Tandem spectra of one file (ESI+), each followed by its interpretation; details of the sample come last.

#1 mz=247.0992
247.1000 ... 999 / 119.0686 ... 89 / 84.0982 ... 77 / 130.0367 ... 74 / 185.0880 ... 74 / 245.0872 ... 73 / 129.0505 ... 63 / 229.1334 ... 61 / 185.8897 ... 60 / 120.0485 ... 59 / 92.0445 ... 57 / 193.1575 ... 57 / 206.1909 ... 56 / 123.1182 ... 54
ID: Best ion formula, uncertain: C15H11N4+. A better scan would help confirm this. Eluted at 5.2 min.

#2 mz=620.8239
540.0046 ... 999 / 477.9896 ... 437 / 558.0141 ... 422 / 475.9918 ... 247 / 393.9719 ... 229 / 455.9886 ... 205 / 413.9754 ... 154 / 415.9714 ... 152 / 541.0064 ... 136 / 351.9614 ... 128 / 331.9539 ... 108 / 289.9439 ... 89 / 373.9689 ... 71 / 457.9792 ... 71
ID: Reads as inorganic or metal-containing ion. Estimated probability 0.80. Eluted at 2.4 min.

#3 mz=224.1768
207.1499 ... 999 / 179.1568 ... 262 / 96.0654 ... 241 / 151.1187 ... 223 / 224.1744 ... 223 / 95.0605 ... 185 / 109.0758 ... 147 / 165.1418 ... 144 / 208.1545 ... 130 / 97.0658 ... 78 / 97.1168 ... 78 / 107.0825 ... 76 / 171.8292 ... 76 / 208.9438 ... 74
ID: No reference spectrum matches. Ranked ion formulas (unconfirmed): C12H22N3O+ (40% of fragment height). Mass differences fit NH3 to 207.1499, CH3NO to 179.1568. Eluted at 2.0 min.

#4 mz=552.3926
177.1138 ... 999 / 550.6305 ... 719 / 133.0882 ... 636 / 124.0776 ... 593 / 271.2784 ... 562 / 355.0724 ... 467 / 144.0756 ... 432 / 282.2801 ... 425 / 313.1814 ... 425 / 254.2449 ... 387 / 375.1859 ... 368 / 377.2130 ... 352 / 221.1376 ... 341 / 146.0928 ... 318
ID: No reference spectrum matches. Formula: undetermined. By mass alone: 124.0776 C7H10NO+. Eluted at 10.0 min.

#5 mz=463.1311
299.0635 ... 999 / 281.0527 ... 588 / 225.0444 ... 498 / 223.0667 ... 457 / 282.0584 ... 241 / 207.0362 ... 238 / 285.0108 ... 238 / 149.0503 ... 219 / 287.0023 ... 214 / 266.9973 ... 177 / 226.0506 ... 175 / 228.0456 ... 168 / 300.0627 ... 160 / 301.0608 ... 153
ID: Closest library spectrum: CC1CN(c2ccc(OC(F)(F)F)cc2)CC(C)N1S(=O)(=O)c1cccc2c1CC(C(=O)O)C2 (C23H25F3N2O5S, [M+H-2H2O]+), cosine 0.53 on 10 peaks; too weak to name it. Formula: undetermined. Eluted at 8.6 min.

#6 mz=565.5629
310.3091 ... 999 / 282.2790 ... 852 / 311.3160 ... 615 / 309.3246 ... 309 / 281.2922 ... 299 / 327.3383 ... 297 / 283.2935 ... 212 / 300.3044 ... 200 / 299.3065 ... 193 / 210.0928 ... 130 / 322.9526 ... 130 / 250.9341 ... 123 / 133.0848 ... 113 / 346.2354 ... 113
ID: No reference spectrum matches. Ranked ion formulas (unconfirmed): C36H73N2O2+ (63% of fragment height). Eluted at 7.9 min.

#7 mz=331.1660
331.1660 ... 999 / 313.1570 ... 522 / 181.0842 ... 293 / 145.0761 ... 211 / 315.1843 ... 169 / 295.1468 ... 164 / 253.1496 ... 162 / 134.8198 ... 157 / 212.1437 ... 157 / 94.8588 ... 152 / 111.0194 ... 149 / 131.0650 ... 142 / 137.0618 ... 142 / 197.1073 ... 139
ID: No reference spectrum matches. Formula: undetermined. Mass differences fit H2O to 313.1570, 2 H2O to 295.1468. Eluted at 3.0 min.

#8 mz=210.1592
193.1334 ... 999 = C11H17N2O+ loss of NH3 / 165.1375 ... 565 = C10H17N2+ loss of CH3NO / 210.1600 ... 212 / 96.0653 ... 121 / 110.0763 ... 117 / 95.0566 ... 115 / 163.1279 ... 115 / 173.1035 ... 111 / 123.0915 ... 107 = C7H11N2+ loss of C4H9NO / 195.1160 ... 107 / 152.0816 ... 101 = C7H10N3O+ loss of C4H10 / 191.1175 ... 98 / 193.0964 ... 98 / 176.1068 ... 92
ID: Likely formula C11H19N3O ([M+H]+, ion C11H20N3O+). Estimated probability 0.84. Eluted at 1.0 min.

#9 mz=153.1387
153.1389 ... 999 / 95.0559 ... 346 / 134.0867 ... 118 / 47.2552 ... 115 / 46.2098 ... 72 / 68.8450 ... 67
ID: Best ion formula, uncertain: C9H17N2+. A better scan would help confirm this. Eluted at 3.4 min.

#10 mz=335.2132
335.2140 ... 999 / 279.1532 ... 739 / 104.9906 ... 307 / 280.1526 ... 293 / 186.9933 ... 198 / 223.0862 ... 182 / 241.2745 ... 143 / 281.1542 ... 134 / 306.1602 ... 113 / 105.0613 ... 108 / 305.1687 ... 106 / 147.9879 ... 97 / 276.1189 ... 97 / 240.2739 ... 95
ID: Best ion formula, uncertain: C22H27N2O+. A better scan would help confirm this. Much of the strong signal is not assigned to this ion. Eluted at 8.5 min.

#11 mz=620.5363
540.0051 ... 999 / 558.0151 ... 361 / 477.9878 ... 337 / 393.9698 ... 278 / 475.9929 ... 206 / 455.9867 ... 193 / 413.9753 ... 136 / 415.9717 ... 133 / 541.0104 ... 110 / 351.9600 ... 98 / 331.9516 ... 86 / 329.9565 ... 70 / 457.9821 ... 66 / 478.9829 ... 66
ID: Reads as inorganic or metal-containing ion. Estimated probability 0.80. Eluted at 1.1 min.

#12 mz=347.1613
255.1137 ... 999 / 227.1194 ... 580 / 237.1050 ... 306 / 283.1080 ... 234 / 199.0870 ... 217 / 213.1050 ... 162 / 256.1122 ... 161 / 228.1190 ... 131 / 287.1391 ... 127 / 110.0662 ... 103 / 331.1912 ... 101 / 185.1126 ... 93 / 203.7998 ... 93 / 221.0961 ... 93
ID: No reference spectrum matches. Ranked ion formulas (unconfirmed): C15H27N2O5S+ (85% of fragment height). Mass differences fit C2H4O2 to 287.1391. Eluted at 5.3 min.

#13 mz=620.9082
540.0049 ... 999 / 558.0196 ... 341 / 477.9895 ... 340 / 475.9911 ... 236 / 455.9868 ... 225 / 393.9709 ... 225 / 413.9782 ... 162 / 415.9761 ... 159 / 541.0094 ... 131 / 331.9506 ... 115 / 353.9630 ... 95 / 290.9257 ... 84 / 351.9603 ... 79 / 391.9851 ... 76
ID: Reads as inorganic or metal-containing ion. Estimated probability 0.80. Eluted at 5.6 min.

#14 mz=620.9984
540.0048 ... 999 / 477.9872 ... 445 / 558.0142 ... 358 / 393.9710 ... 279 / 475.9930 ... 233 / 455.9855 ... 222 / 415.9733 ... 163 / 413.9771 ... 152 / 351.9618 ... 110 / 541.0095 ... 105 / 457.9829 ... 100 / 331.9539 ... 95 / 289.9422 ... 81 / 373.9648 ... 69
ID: Reads as inorganic or metal-containing ion. Estimated probability 0.80. Eluted at 1.9 min.

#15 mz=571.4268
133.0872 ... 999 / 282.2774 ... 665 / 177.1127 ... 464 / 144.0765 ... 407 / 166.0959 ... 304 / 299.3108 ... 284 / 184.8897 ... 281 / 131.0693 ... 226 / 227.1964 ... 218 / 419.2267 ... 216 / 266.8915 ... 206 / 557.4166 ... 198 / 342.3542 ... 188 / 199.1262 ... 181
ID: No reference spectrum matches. Formula: undetermined. Eluted at 9.9 min.

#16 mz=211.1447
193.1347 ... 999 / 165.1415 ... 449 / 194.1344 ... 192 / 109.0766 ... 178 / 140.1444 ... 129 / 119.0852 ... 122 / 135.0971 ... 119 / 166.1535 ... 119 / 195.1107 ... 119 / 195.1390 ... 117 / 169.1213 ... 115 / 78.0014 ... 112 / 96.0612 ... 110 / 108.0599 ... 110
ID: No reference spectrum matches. Formula: undetermined. Mass differences fit H2O to 193.1347, CH2O2 to 165.1415. By mass alone: 140.1444 C9H18N+, 109.0766 C6H9N2+. Eluted at 3.0 min.

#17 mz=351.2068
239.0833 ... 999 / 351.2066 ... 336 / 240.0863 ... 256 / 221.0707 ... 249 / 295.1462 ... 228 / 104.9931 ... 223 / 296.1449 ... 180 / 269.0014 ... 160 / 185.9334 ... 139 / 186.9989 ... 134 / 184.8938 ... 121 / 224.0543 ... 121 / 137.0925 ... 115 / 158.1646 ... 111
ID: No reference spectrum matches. Formula: undetermined. Mass differences fit C4H8 to 295.1462. By mass alone: 158.1646 C8H20N3+. Eluted at 7.5 min.

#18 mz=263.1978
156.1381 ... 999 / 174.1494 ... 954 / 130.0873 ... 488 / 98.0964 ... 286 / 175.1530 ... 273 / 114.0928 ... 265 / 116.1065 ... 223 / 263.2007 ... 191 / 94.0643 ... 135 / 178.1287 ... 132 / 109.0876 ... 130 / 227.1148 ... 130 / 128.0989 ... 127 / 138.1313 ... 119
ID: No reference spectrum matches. Formula: undetermined. By mass alone: 98.0964 C6H12N+. Eluted at 0.7 min.

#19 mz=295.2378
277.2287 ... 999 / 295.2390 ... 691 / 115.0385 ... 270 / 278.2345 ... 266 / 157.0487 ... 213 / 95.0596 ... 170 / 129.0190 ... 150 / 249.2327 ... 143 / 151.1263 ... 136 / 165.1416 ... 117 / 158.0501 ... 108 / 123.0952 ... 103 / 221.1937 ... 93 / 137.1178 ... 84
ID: Best ion formula, uncertain: C17H31N2O2+. Eluted at 4.7 min.

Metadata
Acquired on: impact
Study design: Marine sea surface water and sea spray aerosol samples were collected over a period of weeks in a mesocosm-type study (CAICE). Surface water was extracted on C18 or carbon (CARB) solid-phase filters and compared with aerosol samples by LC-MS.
Preparation in this study: Sea surface water extracted on C18 or carbon solid phase; aerosol collected as sea spray; injections of 5-20 uL; reversed-phase LC on Bruker maXis Impact QTOF.
Material: sea surface water
Extract: carbon solid-phase filter
Method: injection 20 uL
Study: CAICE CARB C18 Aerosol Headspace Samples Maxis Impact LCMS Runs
Keywords: CAICE
